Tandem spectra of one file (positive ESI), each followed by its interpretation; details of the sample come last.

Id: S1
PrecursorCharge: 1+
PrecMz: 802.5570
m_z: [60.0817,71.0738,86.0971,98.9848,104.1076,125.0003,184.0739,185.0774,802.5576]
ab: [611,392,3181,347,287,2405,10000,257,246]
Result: Small ions: 86.0971 C5H12N+, 60.0817 C3H10N+. Formula: undetermined. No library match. Elutes at 203 s.

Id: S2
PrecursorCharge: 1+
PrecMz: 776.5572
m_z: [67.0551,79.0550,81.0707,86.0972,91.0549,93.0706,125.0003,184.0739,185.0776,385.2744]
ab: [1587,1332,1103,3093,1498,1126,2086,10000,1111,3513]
annotation: ["C5H7+","C6H7+","C6H9+","C5H12N+","C7H7+","C7H9+","C2H6O4P+","C5H15NO4P+",null,null]
Result: Ion formula probably C45H79NO7P+. Class: Glycerophospholipids. Elutes at 204 s.

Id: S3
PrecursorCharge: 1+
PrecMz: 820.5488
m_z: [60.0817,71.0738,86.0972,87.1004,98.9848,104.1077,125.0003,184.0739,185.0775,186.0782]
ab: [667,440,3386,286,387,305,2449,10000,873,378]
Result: Small ions: 86.0972 C5H12N+, 60.0817 C3H10N+. Formula: undetermined. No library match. Elutes at 206 s.

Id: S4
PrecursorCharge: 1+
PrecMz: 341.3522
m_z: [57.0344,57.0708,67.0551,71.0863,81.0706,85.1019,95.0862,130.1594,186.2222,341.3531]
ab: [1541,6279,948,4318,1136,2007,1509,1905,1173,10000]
annotation: ["C3H5O+","C4H9+","C5H7+","C5H11+","C6H9+","C6H13+","C7H11+","C8H20N+","C12H28N+","C21H45N2O+ (precursor)"]
Result: Ion formula probably C21H45N2O+. This ion alone may not settle the call. Elutes at 207 s.

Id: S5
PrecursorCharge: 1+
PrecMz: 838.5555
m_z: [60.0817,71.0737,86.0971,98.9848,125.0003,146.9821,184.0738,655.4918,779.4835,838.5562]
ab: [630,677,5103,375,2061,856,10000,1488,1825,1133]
annotation: ["C3H10N+",null,"C5H12N+",null,"C2H6O4P+",null,"C5H15NO4P+",null,null,"C46H81NO10P+ (precursor)"]
Result: Ion formula probably C46H81NO10P+. Class: Glycerophospholipids. This scan alone may not settle the call. Elutes at 208 s.

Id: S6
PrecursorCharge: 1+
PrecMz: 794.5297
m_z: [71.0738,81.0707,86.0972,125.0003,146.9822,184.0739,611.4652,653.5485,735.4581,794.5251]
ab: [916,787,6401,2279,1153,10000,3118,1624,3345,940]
annotation: [null,"C6H9+","C5H12N+",null,"C2H5NaO4P+",null,"C37H64NaO5+",null,"C39H69NaO9P+ (C3H9N lost)",null]
Result: Ion formula probably C42H78NNaO9P+. This scan alone may not settle the call. Elutes at 210 s.

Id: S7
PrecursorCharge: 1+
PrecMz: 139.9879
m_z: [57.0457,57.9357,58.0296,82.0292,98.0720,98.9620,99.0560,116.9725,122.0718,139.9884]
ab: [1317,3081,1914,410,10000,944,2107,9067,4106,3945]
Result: Formula: undetermined. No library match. Elutes at 210 s.

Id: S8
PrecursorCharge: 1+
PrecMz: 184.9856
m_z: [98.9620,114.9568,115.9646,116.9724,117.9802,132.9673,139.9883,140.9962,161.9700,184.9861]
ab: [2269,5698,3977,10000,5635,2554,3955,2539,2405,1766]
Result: Reads as inorganic or metal-containing ion. Elutes at 212 s.

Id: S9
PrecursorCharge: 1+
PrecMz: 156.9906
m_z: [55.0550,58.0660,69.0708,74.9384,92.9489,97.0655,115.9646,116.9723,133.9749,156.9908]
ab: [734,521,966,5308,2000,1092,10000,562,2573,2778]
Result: Reads as inorganic or metal-containing ion. Elutes at 214 s.

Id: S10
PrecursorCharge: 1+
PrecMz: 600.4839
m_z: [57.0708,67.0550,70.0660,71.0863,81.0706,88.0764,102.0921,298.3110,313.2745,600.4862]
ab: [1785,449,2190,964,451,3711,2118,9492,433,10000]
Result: Ranked ion formulas (unconfirmed): C34H66NO7+ 0.86. Under C34H66NO7+: assigned ions: 313.2745 C19H37O3+, 298.3110 C19H40NO+, 102.0921 C5H12NO+, 88.0764 C4H10NO+, 81.0706 C6H9+, 71.0863 C5H11+, 70.0660 C4H8N+, 67.0550 C5H7+, 57.0708 C4H9+. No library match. Elutes at 215 s.

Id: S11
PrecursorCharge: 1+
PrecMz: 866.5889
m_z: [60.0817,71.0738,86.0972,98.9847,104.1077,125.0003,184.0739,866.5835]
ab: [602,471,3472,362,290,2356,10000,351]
annotation: ["C3H10N+",null,"C5H12N+",null,null,"C2H6O4P+","C5H15NO4P+",null]
Result: Tentatively the lipid PC 40:6;O2 (C48H84NO10P, [M+H]+). Elutes at 216 s.

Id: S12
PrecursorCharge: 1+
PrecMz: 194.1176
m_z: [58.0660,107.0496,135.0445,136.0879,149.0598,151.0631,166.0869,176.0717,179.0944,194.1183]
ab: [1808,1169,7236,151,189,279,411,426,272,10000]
annotation: ["C3H8N+","C7H7O+ (C4H9NO lost)","C8H7O2+ (C3H9N lost)",null,null,null,"C9H12NO2+ (C2H4 lost)",null,null,"C11H16NO2+ (precursor)"]
Result: Likely formula C11H16NO2 ([M]+, ion C11H16NO2+). Elutes at 216 s.
Ranked candidates for C11H16NO2 [M]+: 57% (4-carboxyphenyl)methyl-trimethylazanium, C[N+](C)(C)Cc1ccc(C(=O)O)cc1; 6% (3-carboxyphenyl)methyl-trimethylazanium, C[N+](C)(C)Cc1cccc(C(=O)O)c1; 37% not listed

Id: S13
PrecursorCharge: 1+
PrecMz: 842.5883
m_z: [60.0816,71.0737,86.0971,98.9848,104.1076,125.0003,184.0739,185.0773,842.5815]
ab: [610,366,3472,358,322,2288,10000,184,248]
annotation: ["C3H10N+",null,"C5H12N+",null,null,"C2H6O4P+","C5H15NO4P+",null,null]
Result: Tentatively the lipid PC 38:4;O2 (C46H84NO10P, [M+H]+). Elutes at 218 s.

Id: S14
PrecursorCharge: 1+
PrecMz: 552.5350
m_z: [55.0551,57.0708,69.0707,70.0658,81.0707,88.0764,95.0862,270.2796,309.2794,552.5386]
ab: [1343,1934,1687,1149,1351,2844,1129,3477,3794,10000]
annotation: ["C4H7+","C4H9+","C5H9+","C4H8N+","C6H9+","C4H10NO+","C7H11+","C17H36NO+","C20H37O2+","C35H70NO3+ (precursor)"]
Result: Ion formula probably C35H70NO3+. Elutes at 219 s.

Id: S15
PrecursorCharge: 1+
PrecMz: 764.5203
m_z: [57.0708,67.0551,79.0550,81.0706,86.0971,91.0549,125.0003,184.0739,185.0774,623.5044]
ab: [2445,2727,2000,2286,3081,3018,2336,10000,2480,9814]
annotation: ["C4H9+","C5H7+","C6H7+","C6H9+","C5H12N+","C7H7+","C2H6O4P+","C5H15NO4P+",null,null]
Result: Ion formula probably C43H75NO8P+. Elutes at 219 s.

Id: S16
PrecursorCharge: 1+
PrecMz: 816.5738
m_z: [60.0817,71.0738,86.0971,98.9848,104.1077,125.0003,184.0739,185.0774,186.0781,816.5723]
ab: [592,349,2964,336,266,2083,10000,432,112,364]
annotation: ["C3H10N+",null,"C5H12N+",null,null,"C2H6O4P+","C5H15NO4P+",null,null,"C44H83NO10P+ (precursor)"]
Result: Ion formula probably C44H83NO10P+. Class: Glycerophospholipids. Elutes at 220 s.

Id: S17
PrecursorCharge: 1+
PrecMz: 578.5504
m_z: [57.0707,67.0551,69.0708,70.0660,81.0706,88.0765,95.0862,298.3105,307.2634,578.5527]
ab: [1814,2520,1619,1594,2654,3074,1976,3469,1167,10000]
annotation: ["C4H9+","C5H7+","C5H9+","C4H8N+","C6H9+","C4H10NO+","C7H11+",null,null,"C37H72NO3+ (precursor)"]
Result: Likely formula C37H72NO3 ([M]+, ion C37H72NO3+). Elutes at 220 s.
Ranked candidates for C37H72NO3 [M]+: 15% CCCCCC=CCC=CCCCCCCCC(=O)OCC[N+](C)(CCO)CCCCCCCCCCCCCC (in silico); 85% not listed

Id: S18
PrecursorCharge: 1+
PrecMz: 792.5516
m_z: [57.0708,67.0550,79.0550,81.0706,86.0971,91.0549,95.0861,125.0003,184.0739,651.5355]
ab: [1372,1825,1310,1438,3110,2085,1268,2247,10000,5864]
annotation: ["C4H9+","C5H7+","C6H7+","C6H9+","C5H12N+","C7H7+","C7H11+","C2H6O4P+","C5H15NO4P+",null]
Result: Ion formula probably C45H79NO8P+. Class: Glycerophospholipids. Elutes at 222 s.

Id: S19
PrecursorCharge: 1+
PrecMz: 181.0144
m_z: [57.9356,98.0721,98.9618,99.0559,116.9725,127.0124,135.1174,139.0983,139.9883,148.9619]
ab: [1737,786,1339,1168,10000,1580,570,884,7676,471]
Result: Reads as inorganic or metal-containing ion. Elutes at 222 s.

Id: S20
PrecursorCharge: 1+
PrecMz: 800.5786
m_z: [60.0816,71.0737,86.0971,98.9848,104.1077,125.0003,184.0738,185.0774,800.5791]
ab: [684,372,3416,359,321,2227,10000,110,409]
annotation: ["C3H10N+",null,"C5H12N+",null,null,"C2H6O4P+","C5H15NO4P+",null,"C44H83NO9P+ (precursor)"]
Result: Ion formula probably C44H83NO9P+. Class: Glycerophospholipids. Elutes at 224 s.

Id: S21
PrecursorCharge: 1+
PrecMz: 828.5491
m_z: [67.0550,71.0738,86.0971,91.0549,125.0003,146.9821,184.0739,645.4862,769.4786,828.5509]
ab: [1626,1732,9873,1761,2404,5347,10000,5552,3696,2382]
annotation: ["C5H7+",null,"C5H12N+","C7H7+",null,"C2H5NaO4P+",null,null,"C43H71NaO8P+ (C3H9N lost)","C46H80NNaO8P+ (precursor)"]
Result: Ion formula probably C46H80NNaO8P+. Class: Glycerophospholipids. Elutes at 224 s.

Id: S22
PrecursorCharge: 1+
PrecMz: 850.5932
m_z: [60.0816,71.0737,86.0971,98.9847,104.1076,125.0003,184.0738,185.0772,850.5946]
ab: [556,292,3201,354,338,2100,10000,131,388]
annotation: ["C3H10N+",null,"C5H12N+",null,null,"C2H6O4P+","C5H15NO4P+",null,"C48H85NO9P+ (precursor)"]
Result: Tentatively the lipid PC 40:6;O (C48H84NO9P, [M+H]+). Elutes at 225 s.

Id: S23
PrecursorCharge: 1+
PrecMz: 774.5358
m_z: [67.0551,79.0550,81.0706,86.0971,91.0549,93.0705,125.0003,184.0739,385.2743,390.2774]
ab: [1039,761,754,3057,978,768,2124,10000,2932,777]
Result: Small ions: 93.0705 C7H9+, 91.0549 C7H7+, 86.0971 C5H12N+, 81.0706 C6H9+, 79.0550 C6H7+, 67.0551 C5H7+. Formula: undetermined. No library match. Elutes at 226 s.

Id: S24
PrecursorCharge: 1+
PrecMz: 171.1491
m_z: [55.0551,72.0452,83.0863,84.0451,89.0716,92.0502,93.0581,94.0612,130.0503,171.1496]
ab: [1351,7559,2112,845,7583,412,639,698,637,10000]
annotation: ["C4H7+","C3H6NO+ (C6H13N lost)","C6H11+ (C3H8N2O lost)","C4H6NO+ (C5H13N lost)","C3H9N2O+ (C6H10 lost)","C6H6N+ (C3H13NO lost)",null,null,null,"C9H19N2O+ (precursor)"]
Result: Likely formula C9H18N2O ([M+H]+, ion C9H19N2O+). Elutes at 228 s.
Ranked candidates for C9H18N2O [M+H]+: 27% 3-Cyclohexyl-1,1-dimethylurea, CN(C)C(=O)NC1CCCCC1; 73% not listed

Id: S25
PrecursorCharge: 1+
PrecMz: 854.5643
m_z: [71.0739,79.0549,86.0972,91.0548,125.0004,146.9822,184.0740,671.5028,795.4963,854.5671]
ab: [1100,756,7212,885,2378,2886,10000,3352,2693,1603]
annotation: [null,"C6H7+","C5H12N+","C7H7+",null,"C2H5NaO4P+",null,null,"C45H73NaO8P+ (C3H9N lost)","C48H82NNaO8P+ (precursor)"]
Result: The ion is C48H82NNaO8P+. Class: Glycerophospholipids. This scan alone may not settle the call. Elutes at 230 s.

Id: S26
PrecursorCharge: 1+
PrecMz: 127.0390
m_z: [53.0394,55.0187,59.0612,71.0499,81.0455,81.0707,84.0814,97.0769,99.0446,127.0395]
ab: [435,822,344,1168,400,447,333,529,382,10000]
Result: Mass differences fit CO to 99.0446, C2H2O3 to 53.0394. Small ions: 99.0446 C5H7O2+, 81.0455 C4H5N2+, 71.0499 C4H7O+, 55.0187 C3H3O+, 53.0394 C4H5+. Formula: undetermined. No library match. Elutes at 243 s.

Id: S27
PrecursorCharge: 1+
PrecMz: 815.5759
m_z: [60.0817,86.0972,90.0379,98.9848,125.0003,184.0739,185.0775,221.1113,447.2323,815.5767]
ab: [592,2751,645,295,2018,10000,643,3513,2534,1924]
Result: Small ions: 86.0972 C5H12N+, 60.0817 C3H10N+. Formula: undetermined. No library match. Elutes at 246 s.

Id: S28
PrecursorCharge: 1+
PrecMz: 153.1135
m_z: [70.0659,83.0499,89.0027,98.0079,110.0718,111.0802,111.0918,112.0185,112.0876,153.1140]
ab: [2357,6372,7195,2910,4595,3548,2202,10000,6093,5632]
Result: Ion formula probably C7H13N4+. Elutes at 247 s.

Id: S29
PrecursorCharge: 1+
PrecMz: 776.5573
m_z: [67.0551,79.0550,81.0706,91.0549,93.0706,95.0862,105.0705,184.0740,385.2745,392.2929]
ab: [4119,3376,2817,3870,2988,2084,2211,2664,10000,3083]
annotation: ["C5H7+","C6H7+","C6H9+","C7H7+","C7H9+","C7H11+","C8H9+","C5H15NO4P+",null,"C20H43NO4P+"]
Result: Ion formula probably C45H79NO7P+. Class: Glycerophospholipids. Elutes at 248 s.

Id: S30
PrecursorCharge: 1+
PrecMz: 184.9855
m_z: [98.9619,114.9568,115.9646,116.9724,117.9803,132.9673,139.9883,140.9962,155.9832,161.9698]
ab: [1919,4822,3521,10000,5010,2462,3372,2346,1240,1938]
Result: Reads as inorganic or metal-containing ion. Elutes at 252 s.

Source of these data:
Organism or sample type: Mus musculus
Mass spectrometer: Q Exactive Plus
Study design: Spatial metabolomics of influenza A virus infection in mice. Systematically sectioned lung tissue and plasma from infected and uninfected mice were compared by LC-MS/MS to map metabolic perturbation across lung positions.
Treatment: influenza A virus infection
Health: influenza
Latitude and longitude as deposited: 35.19 N, 97.44 W
Material: plasma
Method: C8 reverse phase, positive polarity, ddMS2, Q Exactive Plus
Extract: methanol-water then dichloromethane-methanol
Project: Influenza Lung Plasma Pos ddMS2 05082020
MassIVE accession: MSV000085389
